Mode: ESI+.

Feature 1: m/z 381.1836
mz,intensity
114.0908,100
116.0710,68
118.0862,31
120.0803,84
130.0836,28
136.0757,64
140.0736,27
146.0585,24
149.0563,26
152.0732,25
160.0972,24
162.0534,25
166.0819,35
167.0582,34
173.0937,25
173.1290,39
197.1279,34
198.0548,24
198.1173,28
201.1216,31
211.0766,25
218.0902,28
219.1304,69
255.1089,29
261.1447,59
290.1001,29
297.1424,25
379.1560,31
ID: Ion formula probably C15H29N2O9+. The call may need more than this one scan. It comes off at 0.7 min.

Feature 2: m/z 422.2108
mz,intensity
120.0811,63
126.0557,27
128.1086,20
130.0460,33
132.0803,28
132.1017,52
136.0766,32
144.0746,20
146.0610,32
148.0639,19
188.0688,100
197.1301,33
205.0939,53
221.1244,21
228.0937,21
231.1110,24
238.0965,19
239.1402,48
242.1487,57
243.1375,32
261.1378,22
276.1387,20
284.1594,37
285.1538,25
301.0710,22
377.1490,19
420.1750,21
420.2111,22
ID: Precursor loses C6H12O6 to 242.1487. By mass alone: 132.1017 C6H14NO2+, 132.0803 C9H10N+. It comes off at 1.1 min.

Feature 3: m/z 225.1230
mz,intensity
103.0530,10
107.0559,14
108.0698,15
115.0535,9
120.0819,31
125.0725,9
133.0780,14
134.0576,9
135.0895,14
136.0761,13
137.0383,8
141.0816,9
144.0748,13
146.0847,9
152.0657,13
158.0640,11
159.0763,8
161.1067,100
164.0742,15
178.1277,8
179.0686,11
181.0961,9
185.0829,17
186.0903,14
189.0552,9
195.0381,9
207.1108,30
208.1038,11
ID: Ion formula probably C11H17N2O3+. A better scan would help confirm this. It comes off at 1.1 min.

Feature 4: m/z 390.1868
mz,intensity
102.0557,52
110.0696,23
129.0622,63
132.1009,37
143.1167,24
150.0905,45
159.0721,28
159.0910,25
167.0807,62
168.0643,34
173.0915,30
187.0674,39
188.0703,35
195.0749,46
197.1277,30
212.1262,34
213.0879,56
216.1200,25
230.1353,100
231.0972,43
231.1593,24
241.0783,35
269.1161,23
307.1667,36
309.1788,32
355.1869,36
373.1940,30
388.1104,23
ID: By mass alone: 150.0905 C9H12NO+, 110.0696 C5H8N3+. Often a marker: 110.0696 (histidine immonium); isomers are possible. It comes off at 1.2 min.

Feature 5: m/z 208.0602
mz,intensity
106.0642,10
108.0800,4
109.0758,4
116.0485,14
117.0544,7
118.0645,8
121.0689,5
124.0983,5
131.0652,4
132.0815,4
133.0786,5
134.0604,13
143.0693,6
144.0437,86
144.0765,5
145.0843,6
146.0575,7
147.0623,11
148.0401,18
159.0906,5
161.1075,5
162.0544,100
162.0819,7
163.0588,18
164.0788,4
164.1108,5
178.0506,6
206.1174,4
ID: Ion formula probably C10H10NO4+. Another ion of the same compound would help confirm this. It comes off at 0.8 min.
Peaks:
- 106.0642 C7H8N+
- 108.0800 C7H10N+ loss of C3O4
- 116.0485 C8H6N+ loss of C2H4O4
- 118.0645 C8H8N+ loss of C2H2O4
- 144.0437 C9H6NO+ loss of CH2O2 + H2O
- 162.0544 C9H8NO2+ loss of CH2O2

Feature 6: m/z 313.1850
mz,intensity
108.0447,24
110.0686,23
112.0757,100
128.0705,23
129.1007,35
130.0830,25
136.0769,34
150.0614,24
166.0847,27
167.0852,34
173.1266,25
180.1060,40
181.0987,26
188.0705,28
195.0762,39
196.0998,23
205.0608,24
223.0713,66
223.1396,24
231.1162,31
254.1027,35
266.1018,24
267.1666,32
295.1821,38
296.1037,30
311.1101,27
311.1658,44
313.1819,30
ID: By mass alone: 128.0705 C6H10NO2+, 112.0757 C6H10NO+. It comes off at 0.9 min.

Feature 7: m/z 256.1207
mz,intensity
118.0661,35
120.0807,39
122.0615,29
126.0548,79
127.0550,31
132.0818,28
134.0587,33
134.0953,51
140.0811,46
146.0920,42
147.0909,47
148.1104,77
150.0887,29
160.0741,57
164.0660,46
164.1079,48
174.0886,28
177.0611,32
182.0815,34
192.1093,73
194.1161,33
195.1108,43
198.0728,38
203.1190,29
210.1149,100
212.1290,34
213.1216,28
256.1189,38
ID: Precursor loses CH2O2 to 210.1149. By mass alone: 148.1104 C10H14N+, 134.0953 C9H12N+, 120.0807 C8H10N+. Often a marker: 120.0807 (phenylalanine immonium); isomers are possible. It comes off at 0.8 min.

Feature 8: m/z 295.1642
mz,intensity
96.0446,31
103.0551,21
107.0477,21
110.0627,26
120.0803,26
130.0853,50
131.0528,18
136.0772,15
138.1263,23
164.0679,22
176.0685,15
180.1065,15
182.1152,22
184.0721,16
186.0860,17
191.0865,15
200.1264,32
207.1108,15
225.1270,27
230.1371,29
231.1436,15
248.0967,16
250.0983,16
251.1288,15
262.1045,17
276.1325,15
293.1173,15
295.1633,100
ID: By mass alone: 138.1263 C9H16N+, 120.0803 C8H10N+, 96.0446 C5H6NO+. Often a marker: 120.0803 (phenylalanine immonium); isomers are possible. Ranked ion formulas (unconfirmed): C15H23N2O4+ (score 0.09, explains 58%). It comes off at 0.7 min.

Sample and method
Listed for the study as a whole: Homo sapiens, Rattus norvegicus
Acquired on: maXis
Preparation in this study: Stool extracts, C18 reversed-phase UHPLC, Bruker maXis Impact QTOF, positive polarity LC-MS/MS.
Material: stool
Method: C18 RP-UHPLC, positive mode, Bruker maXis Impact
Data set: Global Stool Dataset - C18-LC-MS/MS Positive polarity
Keywords: Stool
Accession: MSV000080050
